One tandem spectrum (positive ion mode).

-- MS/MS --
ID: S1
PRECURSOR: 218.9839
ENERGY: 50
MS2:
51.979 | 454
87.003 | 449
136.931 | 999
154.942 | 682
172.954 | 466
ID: Reads as inorganic or metal-containing ion. (p = 0.65). Elutes at 13.5 min.

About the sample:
Source: Homo sapiens (uninfected)
MS platform: Thermo Orbitrap Exploris 240
Sample metadata: treatment: vehicle (DMSO); time: 12 h; material: red blood cells; health: uninfected; chromatography: HILIC; Atlantis Premier BEH Z-HILIC (100 x 2.1mm, 1.7um)
Title: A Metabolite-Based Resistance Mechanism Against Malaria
